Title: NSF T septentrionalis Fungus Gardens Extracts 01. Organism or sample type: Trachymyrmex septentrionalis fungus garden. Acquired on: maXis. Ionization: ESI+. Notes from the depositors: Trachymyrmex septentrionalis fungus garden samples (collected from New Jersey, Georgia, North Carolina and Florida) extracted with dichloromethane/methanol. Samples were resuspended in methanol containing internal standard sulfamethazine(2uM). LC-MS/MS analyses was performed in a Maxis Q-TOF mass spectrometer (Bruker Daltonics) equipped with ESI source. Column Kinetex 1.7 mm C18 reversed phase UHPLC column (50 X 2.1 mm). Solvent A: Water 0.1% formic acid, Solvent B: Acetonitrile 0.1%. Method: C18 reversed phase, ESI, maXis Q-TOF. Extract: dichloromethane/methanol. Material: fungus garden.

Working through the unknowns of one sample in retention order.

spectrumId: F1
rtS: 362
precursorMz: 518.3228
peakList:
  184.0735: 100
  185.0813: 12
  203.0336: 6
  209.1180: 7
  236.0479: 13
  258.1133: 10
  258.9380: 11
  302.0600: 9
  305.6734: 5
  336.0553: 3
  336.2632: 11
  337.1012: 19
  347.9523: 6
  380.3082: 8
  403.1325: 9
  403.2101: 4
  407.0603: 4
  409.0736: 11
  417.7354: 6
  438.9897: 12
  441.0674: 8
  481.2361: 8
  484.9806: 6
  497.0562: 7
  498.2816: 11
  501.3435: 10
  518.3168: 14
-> Tentatively the lipid LPC 18:3 (C26H48NO7P, [M+H]+).
Fragment ions: 184.0735: C5H15NO4P+; 185.0813: C9H13O4+; 203.0336: C11H7O4+; 209.1180: C12H17O3+; 236.0479: C11H11NO3P+; 258.1133: C15H16NO3+

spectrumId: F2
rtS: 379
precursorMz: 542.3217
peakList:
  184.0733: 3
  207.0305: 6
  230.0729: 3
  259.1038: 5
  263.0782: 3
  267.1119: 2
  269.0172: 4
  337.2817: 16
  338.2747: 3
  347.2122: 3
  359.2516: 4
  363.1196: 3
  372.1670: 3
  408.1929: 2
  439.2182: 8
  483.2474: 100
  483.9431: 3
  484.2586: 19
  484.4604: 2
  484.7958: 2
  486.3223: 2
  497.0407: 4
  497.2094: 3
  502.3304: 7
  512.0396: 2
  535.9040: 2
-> C26H50NNaO7P+; most likely C26H50NO7P as [M+Na]+. No structure assigned. Likely class: Glycerophospholipids.
Fragment ions: 483.2474: C23H41NaO7P+; 502.3304: C26H49NO6P+

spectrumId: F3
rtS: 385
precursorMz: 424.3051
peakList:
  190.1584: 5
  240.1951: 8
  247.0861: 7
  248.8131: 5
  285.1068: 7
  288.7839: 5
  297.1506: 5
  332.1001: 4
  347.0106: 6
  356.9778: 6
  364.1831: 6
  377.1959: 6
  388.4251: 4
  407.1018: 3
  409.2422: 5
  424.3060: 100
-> Tentative composition C24H42NO5+.
